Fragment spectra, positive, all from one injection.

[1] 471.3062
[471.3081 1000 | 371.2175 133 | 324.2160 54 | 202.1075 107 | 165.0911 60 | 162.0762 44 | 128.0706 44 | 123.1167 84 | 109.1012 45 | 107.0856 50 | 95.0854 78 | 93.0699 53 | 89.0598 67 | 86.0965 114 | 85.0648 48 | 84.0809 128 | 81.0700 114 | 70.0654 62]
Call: Ranked ion formulas (unconfirmed): C24H43N2O7+ (score 0.57, explains 100%). Under C24H43N2O7+: fragments: 371.2175 C18H31N2O6+, 324.2160 C18H30NO4+, 202.1075 C9H16NO4+, 165.0911 C10H13O2+, 162.0762 C6H12NO4+, 128.0706 C6H10NO2+, 123.1167 C9H15+, 109.1012 C8H13+, 107.0856 C8H11+, 95.0854 C7H11+, 93.0699 C7H9+, 86.0965 C5H12N+, 85.0648 C5H9O+, 84.0809 C5H10N+, 81.0700 C6H9+, 70.0654 C4H8N+. Elutes at 4.5 min.

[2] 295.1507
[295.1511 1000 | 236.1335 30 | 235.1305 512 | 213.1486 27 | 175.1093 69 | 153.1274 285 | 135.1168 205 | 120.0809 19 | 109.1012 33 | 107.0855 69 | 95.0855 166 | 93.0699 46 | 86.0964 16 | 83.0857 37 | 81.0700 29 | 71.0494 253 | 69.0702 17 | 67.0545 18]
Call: C14H24NaO5+; most likely C14H24O5 as [M+Na]+. No structure assigned. This scan alone may not settle the call. Elutes at 4.5 min.
Assigned peaks: 71.0494: C4H7O+; 81.0700: C6H9+; 83.0857: C6H11+; 93.0699: C7H9+; 95.0855: C7H11+; 107.0855: C8H11+; 109.1012: C8H13+; 135.1168: C10H15+; 153.1274: C10H17O+; 175.1093: C10H16NaO+; 213.1486: C12H21O3+ (loss of C2H3NaO2); 235.1305: C12H20NaO3+ (loss of C2H4O2); 295.1511: C14H24NaO5+ (precursor)

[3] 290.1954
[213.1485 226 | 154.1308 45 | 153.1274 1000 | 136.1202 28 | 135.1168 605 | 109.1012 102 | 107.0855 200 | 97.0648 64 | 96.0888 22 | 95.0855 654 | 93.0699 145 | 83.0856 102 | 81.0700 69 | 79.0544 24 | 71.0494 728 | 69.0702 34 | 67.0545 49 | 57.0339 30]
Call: C14H28NO5+; most likely C14H24O5 as [M+NH4]+. No structure assigned. Elutes at 4.5 min.
Assigned peaks: 67.0545: C5H7+; 71.0494: C4H7O+; 81.0700: C6H9+; 83.0856: C6H11+; 93.0699: C7H9+; 95.0855: C7H11+; 97.0648: C6H9O+; 107.0855: C8H11+; 109.1012: C8H13+; 135.1168: C10H15+; 153.1274: C10H17O+; 213.1485: C12H21O3+ (loss of C2H7NO2)

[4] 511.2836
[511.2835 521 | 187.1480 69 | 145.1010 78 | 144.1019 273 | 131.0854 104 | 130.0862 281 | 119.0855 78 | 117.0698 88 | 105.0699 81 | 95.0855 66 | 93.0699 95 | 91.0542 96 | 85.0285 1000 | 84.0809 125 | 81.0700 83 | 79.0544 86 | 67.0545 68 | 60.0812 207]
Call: Fragments with one fitting formula: 145.1010 C11H13+, 144.1019 C7H14NO2+, 131.0854 C10H11+, 130.0862 C6H12NO2+, 119.0855 C9H11+, 117.0698 C9H9+, 105.0699 C8H9+, 95.0855 C7H11+, 93.0699 C7H9+, 91.0542 C7H7+, 85.0285 C4H5O2+, 84.0809 C5H10N+, 81.0700 C6H9+, 79.0544 C6H7+, 67.0545 C5H7+, 60.0812 C3H10N+. Commonly read as 85.0285 (the acylcarnitine marker), though other structures fit. Ranked ion formulas (unconfirmed): C26H43N2O6S+ (score 0.36, explains 100%). Elutes at 4.5 min.

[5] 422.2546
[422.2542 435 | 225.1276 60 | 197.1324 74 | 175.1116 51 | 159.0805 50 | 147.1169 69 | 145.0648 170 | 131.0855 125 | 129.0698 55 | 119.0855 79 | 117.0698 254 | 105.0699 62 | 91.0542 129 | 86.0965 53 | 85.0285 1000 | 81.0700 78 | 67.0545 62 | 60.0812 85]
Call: Ion formula probably C23H36NO6+. Elutes at 4.5 min.
Assigned peaks: 60.0812: C3H10N+; 67.0545: C5H7+; 81.0700: C6H9+; 85.0285: C4H5O2+; 86.0965: C5H12N+; 91.0542: C7H7+; 105.0699: C8H9+; 117.0698: C9H9+; 119.0855: C9H11+; 129.0698: C10H9+; 131.0855: C10H11+; 145.0648: C10H9O+; 147.1169: C11H15+; 159.0805: C11H11O+; 175.1116: C12H15O+; 197.1324: C15H17+; 225.1276: C16H17O+; 422.2542: C23H36NO6+ (precursor)

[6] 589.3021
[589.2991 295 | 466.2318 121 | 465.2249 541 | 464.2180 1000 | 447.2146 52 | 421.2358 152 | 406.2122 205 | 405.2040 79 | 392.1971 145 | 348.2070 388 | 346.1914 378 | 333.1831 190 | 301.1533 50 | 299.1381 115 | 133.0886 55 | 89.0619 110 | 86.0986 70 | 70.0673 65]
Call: C33H41N4O6+; most likely C33H40N4O6 as [M+H]+. No structure assigned. Likely class: Tetrapyrroles and derivatives. Elutes at 4.5 min.
Assigned peaks: 299.1381: C17H19N2O3+; 301.1533: C17H21N2O3+; 333.1831: C21H23N3O+•; 346.1914: C22H24N3O+; 348.2070: C22H26N3O+; 392.1971: C23H26N3O3+; 406.2122: C24H28N3O3+; 464.2180: C26H30N3O5+; 466.2318: C26H32N3O5+; 589.2991: C33H41N4O6+ (precursor)
Ranked candidates for C33H40N4O6 [M+H]+: CC=C1C(=CC2=NC(=Cc3[nH]c(CC4NC(=O)C(CC)=C4C)c(C)c3CCC(=O)O)C(CCC(=O)O)=C2C)NC(=O)C1C (in silico): 13%; other: 87%

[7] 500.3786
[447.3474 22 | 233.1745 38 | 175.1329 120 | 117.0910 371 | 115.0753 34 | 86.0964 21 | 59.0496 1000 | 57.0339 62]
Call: Likely PPG (8), CC(O)COC(C)COC(C)COC(C)COC(C)COC(C)COC(C)COC(C)CO (C24H50O9, [M+NH4]+). Likely class: Organooxygen compounds. Elutes at 4.5 min.
Assigned peaks: 57.0339: C3H5O+; 59.0496: C3H7O+; 117.0910: C6H13O2+; 175.1329: C9H19O3+
Ranked candidates for C24H50O9 [M+NH4]+: PPG (8), CC(O)COC(C)COC(C)COC(C)COC(C)COC(C)COC(C)COC(C)CO: 72%; CC(O)COC(C)COC(C)COC(C)COCC(C)OCC(C)OCC(C)OCC(C)O: 6%; other: 22%

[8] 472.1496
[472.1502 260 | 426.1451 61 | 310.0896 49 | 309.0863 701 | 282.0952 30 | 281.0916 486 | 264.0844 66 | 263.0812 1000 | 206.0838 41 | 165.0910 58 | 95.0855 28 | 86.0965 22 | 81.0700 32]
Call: C26H22N3O6+; most likely C26H21N3O6 as [M+H]+. No structure assigned. Elutes at 4.5 min.
Assigned peaks: 165.0910: C10H13O2+; 263.0812: C16H11N2O2+; 281.0916: C16H13N2O3+; 309.0863: C17H13N2O4+; 426.1451: C25H20N3O4+ (loss of CH2O2); 472.1502: C26H22N3O6+ (precursor)
Ranked candidates for C26H21N3O6 [M+H]+: O=C(NC(Cc1ccc(O)cc1)C(=O)O)c1cc2c([nH]c3ccccc32)c(-c2ccc(CO)o2)n1 (in silico): 21%; other: 79%

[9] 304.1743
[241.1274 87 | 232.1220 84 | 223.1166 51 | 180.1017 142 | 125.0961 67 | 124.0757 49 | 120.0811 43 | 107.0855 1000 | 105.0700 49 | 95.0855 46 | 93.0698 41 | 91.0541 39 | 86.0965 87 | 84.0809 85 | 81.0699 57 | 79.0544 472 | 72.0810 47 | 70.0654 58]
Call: C14H26NO6+; most likely C14H22O6 as [M+NH4]+. No structure assigned. Elutes at 4.6 min.
Assigned peaks: 79.0544: C6H7+; 81.0699: C6H9+; 93.0698: C7H9+; 95.0855: C7H11+; 105.0700: C8H9+; 107.0855: C8H11+; 125.0961: C8H13O+; 223.1166: C9H19O6+ (loss of C5H7N)

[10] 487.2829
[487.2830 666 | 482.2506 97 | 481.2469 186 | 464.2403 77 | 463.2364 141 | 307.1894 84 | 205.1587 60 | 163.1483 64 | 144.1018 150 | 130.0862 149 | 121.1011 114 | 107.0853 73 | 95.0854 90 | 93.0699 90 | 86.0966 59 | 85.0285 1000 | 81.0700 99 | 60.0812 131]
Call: Fragments with one fitting formula: 163.1483 C12H19+, 144.1018 C7H14NO2+, 130.0862 C6H12NO2+, 121.1011 C9H13+, 107.0853 C8H11+, 95.0854 C7H11+, 93.0699 C7H9+, 86.0966 C5H12N+, 85.0285 C4H5O2+, 81.0700 C6H9+, 60.0812 C3H10N+. Commonly read as 85.0285 (the acylcarnitine marker), though other structures fit. Ranked ion formulas (unconfirmed): C24H43N2O6S+ (score 0.32, explains 79%). Elutes at 4.6 min.

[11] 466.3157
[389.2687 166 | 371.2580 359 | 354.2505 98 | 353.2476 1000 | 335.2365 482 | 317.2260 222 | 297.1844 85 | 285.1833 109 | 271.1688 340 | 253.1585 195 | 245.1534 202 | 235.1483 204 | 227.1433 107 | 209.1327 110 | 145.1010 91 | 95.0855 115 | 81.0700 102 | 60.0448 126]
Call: C26H44NO6+; most likely C26H40O6 as [M+NH4]+. No structure assigned. Elutes at 4.6 min.
Assigned peaks: 81.0700: C6H9+; 95.0855: C7H11+; 145.1010: C11H13+; 209.1327: C16H17+; 227.1433: C16H19O+; 235.1483: C18H19+; 245.1534: C16H21O2+; 253.1585: C18H21O+; 317.2260: C24H29+; 335.2365: C24H31O+; 353.2476: C24H33O2+; 371.2580: C24H35O3+ (loss of C2H9NO3); 389.2687: C24H37O4+ (loss of C2H7NO2)

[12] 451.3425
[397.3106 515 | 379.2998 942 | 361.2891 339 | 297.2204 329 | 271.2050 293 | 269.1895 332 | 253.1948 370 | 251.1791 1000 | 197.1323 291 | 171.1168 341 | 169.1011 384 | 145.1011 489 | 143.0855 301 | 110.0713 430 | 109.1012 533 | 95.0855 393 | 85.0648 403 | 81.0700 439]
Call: Neutral losses: 3 H2O to 397.3106. Fragments with one fitting formula: 171.1168 C13H15+, 169.1011 C13H13+, 145.1011 C11H13+, 143.0855 C11H11+, 110.0713 C5H8N3+, 109.1012 C8H13+, 95.0855 C7H11+, 85.0648 C5H9O+, 81.0700 C6H9+. Commonly read as 110.0713 (histidine immonium), though other structures fit. Ranked ion formulas (unconfirmed): C28H43N4O+ (score 0.30, explains 100%). Elutes at 4.6 min.

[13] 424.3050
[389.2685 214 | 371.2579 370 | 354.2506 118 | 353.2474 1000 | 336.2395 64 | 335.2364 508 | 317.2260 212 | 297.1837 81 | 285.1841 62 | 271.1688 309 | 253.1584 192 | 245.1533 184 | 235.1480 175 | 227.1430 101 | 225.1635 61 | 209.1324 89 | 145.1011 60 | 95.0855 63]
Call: Tentatively 7-Ketodeoxycholic acid, CC(CCC(=O)O)C1CCC2C3C(=O)CC4CC(O)CCC4(C)C3CC(O)C12C (C24H38O5, [M+NH4]+). Likely class: Steroids and steroid derivatives. Elutes at 4.6 min.
Assigned peaks: 95.0855: C7H11+; 145.1011: C11H13+; 209.1324: C16H17+; 225.1635: C17H21+; 227.1430: C16H19O+; 335.2364: C24H31O+ (loss of H11NO4); 353.2474: C24H33O2+ (loss of H9NO3); 371.2579: C24H35O3+ (loss of 2 H2O + NH3); 389.2685: C24H37O4+ (loss of H2O + NH3)
Ranked candidates for C24H38O5 [M+NH4]+: 7-Ketodeoxycholic acid, CC(CCC(=O)O)C1CCC2C3C(=O)CC4CC(O)CCC4(C)C3CC(O)C12C: 67%; other: 33%

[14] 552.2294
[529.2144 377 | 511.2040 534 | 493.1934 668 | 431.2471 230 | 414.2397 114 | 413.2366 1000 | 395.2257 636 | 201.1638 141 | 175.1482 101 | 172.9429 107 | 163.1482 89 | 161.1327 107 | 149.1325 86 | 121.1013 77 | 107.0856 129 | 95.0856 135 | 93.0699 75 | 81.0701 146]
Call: Fragments with one fitting formula: 163.1482 C12H19+, 161.1327 C12H17+, 149.1325 C11H17+, 121.1013 C9H13+, 107.0856 C8H11+, 95.0856 C7H11+, 93.0699 C7H9+, 81.0701 C6H9+. Elutes at 4.6 min.

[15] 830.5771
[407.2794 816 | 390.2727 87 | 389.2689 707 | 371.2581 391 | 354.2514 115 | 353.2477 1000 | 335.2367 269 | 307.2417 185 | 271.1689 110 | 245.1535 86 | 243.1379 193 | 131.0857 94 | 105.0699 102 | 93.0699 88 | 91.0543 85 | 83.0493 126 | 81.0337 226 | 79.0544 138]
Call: [2M+NH4]+ of C24H38O5; a weak lead is CC(CCC(=O)O)C1CCC2C3C(O)C(=O)C4CC(O)CCC4(C)C3CCC12C or something close to it. Likely class: Steroids and steroid derivatives. This ion alone may not settle the call. Elutes at 4.6 min.
Assigned peaks: 79.0544: C6H7+; 81.0337: C5H5O+; 83.0493: C5H7O+; 91.0543: C7H7+; 93.0699: C7H9+; 105.0699: C8H9+; 131.0857: C10H11+; 243.1379: C16H19O2+; 245.1535: C16H21O2+; 271.1689: C18H23O2+; 307.2417: C23H31+; 335.2367: C24H31O+; 353.2477: C24H33O2+; 371.2581: C24H35O3+; 389.2689: C24H37O4+; 407.2794: C24H39O5+

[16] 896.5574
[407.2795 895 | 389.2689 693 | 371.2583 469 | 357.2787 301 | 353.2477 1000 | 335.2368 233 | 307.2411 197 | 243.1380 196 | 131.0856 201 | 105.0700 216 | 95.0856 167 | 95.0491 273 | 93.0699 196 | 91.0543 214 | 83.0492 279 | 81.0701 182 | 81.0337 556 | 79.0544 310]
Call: Fragments with one fitting formula: 131.0856 C10H11+, 105.0700 C8H9+, 95.0856 C7H11+, 95.0491 C6H7O+, 93.0699 C7H9+, 91.0543 C7H7+, 83.0492 C5H7O+, 81.0701 C6H9+, 81.0337 C5H5O+, 79.0544 C6H7+. Commonly read as 91.0543 (benzyl or tropylium), though other structures fit. Elutes at 4.6 min.

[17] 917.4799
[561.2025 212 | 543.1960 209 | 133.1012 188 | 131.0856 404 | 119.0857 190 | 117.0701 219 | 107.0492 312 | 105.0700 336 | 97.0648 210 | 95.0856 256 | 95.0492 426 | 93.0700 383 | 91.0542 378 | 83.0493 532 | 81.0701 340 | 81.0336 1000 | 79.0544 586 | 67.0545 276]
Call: Fragments with one fitting formula: 133.1012 C10H13+, 131.0856 C10H11+, 119.0857 C9H11+, 117.0701 C9H9+, 107.0492 C7H7O+, 105.0700 C8H9+, 97.0648 C6H9O+, 95.0856 C7H11+, 95.0492 C6H7O+, 93.0700 C7H9+, 91.0542 C7H7+, 83.0493 C5H7O+, 81.0701 C6H9+, 81.0336 C5H5O+, 79.0544 C6H7+, 67.0545 C5H7+. Commonly read as 91.0542 (benzyl or tropylium), though other structures fit. Elutes at 4.6 min.

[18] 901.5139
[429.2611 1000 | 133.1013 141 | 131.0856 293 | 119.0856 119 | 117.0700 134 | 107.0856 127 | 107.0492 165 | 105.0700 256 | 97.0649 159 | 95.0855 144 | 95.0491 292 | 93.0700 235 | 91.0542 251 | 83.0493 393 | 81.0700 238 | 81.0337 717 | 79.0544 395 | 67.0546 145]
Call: Fragments with one fitting formula: 133.1013 C10H13+, 131.0856 C10H11+, 119.0856 C9H11+, 117.0700 C9H9+, 107.0856 C8H11+, 107.0492 C7H7O+, 105.0700 C8H9+, 97.0649 C6H9O+, 95.0855 C7H11+, 95.0491 C6H7O+, 93.0700 C7H9+, 91.0542 C7H7+, 83.0493 C5H7O+, 81.0700 C6H9+, 81.0337 C5H5O+, 79.0544 C6H7+, 67.0546 C5H7+. Commonly read as 91.0542 (benzyl or tropylium), though other structures fit. Elutes at 4.6 min.

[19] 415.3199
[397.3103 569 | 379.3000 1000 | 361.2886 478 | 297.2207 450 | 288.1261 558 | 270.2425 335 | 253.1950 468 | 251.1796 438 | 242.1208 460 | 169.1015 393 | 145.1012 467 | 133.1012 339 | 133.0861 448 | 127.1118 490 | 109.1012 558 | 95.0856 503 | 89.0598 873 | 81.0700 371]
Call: Neutral losses: H2O to 397.3103, 2 H2O to 379.3000, 3 H2O to 361.2886. Fragments with one fitting formula: 169.1015 C13H13+, 145.1012 C11H13+, 133.1012 C10H13+, 133.0861 C6H13O3+, 127.1118 C8H15O+, 109.1012 C8H13+, 95.0856 C7H11+, 89.0598 C4H9O2+, 81.0700 C6H9+. Commonly read as 133.0861 (polyethylene glycol unit), 89.0598 (polyethylene glycol unit), though other structures fit. Elutes at 4.6 min.

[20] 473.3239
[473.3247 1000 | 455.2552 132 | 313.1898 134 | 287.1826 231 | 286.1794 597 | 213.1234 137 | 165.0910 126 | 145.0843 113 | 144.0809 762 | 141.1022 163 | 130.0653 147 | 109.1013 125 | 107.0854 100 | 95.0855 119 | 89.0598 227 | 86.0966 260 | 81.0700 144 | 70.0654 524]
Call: Fragments with one fitting formula: 144.0809 C10H10N+, 141.1022 C7H13N2O+, 130.0653 C9H8N+, 109.1013 C8H13+, 107.0854 C8H11+, 95.0855 C7H11+, 89.0598 C4H9O2+, 86.0966 C5H12N+, 81.0700 C6H9+, 70.0654 C4H8N+. Commonly read as 130.0653 (indole methylene), 89.0598 (polyethylene glycol unit), 86.0966 (leucine or isoleucine immonium), though other structures fit. Elutes at 4.6 min.

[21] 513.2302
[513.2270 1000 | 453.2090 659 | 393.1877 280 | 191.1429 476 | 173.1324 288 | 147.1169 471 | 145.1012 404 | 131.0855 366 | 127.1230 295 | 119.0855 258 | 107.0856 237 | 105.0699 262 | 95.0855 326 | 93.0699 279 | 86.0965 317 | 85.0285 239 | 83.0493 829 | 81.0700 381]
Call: Neutral losses: C2H4O2 to 453.2090. Fragments with one fitting formula: 173.1324 C13H17+, 147.1169 C11H15+, 145.1012 C11H13+, 131.0855 C10H11+, 127.1230 C7H15N2+, 119.0855 C9H11+, 107.0856 C8H11+, 105.0699 C8H9+, 95.0855 C7H11+, 93.0699 C7H9+, 86.0965 C5H12N+, 85.0285 C4H5O2+, 83.0493 C5H7O+, 81.0700 C6H9+. Commonly read as 86.0965 (leucine or isoleucine immonium), though other structures fit. Ranked ion formulas (unconfirmed): C20H37N2O13+ (score 0.09, explains 100%). Elutes at 4.6 min.

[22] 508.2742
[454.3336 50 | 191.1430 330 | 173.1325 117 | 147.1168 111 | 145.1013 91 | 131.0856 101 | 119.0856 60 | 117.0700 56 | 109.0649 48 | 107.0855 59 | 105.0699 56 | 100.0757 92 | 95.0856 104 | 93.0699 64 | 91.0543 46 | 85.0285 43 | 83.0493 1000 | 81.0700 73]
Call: C23H42NO11+; most likely C23H38O11 as [M+NH4]+. No structure assigned. Elutes at 4.6 min.
Assigned peaks: 81.0700: C6H9+; 83.0493: C5H7O+; 85.0285: C4H5O2+; 91.0543: C7H7+; 93.0699: C7H9+; 95.0856: C7H11+; 105.0699: C8H9+; 107.0855: C8H11+; 109.0649: C7H9O+; 117.0700: C9H9+; 119.0856: C9H11+; 131.0856: C10H11+; 145.1013: C11H13+; 147.1168: C11H15+; 173.1325: C13H17+; 191.1430: C13H19O+

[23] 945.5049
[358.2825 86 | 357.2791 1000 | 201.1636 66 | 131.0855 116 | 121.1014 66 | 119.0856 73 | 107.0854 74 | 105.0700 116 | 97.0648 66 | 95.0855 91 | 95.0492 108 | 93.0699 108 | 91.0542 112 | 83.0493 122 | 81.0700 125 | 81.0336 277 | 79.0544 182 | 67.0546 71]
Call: Ion formula C48H81O14S2+; adduct and structure open. This scan alone may not settle the call. Elutes at 4.7 min.
Assigned peaks: 67.0546: C5H7+; 79.0544: C6H7+; 81.0336: C5H5O+; 81.0700: C6H9+; 83.0493: C5H7O+; 91.0542: C7H7+; 93.0699: C7H9+; 95.0492: C6H7O+; 95.0855: C7H11+; 97.0648: C6H9O+; 105.0700: C8H9+; 107.0854: C8H11+; 119.0856: C9H11+; 121.1014: C9H13+; 131.0855: C10H11+; 201.1636: C15H21+; 357.2791: C24H37O2+
Ranked candidates for C24H40O7S [2M+H]+: Ursodeoxycholic acid 3-sulfate, CC(CCC(=O)O)C1CCC2C3C(O)CC4CC(OS(=O)(=O)O)CCC4(C)C3CCC12C: 12%; CC(CCC(=O)O)C1CCC2C3CCC4CC(OS(=O)(=O)O)CCC4(C)C3CC(O)C12C: 11%; deoxycholic acid 12-sulfate, CC(CCC(=O)O)C1CCC2C3CCC4CC(O)CCC4(C)C3CC(OS(=O)(=O)O)C12C: 5%; Chenodeoxycholic acid sulfate, CC(CCC(=O)O)C1CCC2C3C(OS(=O)(=O)O)CC4CC(O)CCC4(C)C3CCC12C: 3%; other: 69%

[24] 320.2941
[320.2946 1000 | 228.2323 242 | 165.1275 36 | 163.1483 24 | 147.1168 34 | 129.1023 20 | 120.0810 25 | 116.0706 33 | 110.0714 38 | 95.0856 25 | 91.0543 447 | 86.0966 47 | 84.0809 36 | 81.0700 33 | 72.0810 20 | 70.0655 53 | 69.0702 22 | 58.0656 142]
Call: C21H38NO+; most likely C21H38NO as [M]+. No structure assigned. Likely class: Benzene and substituted derivatives. Elutes at 4.7 min.
Assigned peaks: 58.0656: C3H8N+; 69.0702: C5H9+; 70.0655: C4H8N+; 72.0810: C4H10N+; 81.0700: C6H9+; 84.0809: C5H10N+; 86.0966: C5H12N+; 91.0543: C7H7+; 95.0856: C7H11+; 120.0810: C8H10N+; 147.1168: C11H15+; 163.1483: C12H19+; 165.1275: C11H17O+; 228.2323: C14H30NO+ (loss of C7H8); 320.2946: C21H38NO+ (precursor)
Ranked candidates for C21H38NO [M]+: benzyl-(12-hydroxydodecyl)-dimethylazanium, C[N+](C)(CCCCCCCCCCCCO)Cc1ccccc1: 49%; benzyl-(11-hydroxydodecyl)-dimethylazanium, CC(O)CCCCCCCCCC[N+](C)(C)Cc1ccccc1: 8%; benzyl-(2-hydroxydodecyl)-dimethylazanium, CCCCCCCCCCC(O)C[N+](C)(C)Cc1ccccc1: 5%; other: 38%

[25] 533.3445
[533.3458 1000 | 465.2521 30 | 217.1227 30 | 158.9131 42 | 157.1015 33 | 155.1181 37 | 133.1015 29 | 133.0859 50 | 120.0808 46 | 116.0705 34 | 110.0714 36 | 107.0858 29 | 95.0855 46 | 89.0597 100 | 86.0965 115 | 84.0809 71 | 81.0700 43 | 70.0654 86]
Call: Fragments with one fitting formula: 157.1015 C12H13+, 155.1181 C8H15N2O+, 133.1015 C10H13+, 133.0859 C6H13O3+, 120.0808 C8H10N+, 116.0705 C5H10NO2+, 110.0714 C5H8N3+, 107.0858 C8H11+, 95.0855 C7H11+, 89.0597 C4H9O2+, 86.0965 C5H12N+, 84.0809 C5H10N+, 81.0700 C6H9+, 70.0654 C4H8N+. Commonly read as 133.0859 (polyethylene glycol unit), 120.0808 (phenylalanine immonium), 110.0714 (histidine immonium), though other structures fit. Elutes at 4.7 min.

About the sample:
Organism: Homo sapiens
Instrument: Q Exactive
Study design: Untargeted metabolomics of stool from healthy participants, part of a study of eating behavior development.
This injection: method: C18 RP-UHPLC, Q Exactive, positive mode; material: stool; extract: ethanol-water (9:1); clinical group: healthy
Title: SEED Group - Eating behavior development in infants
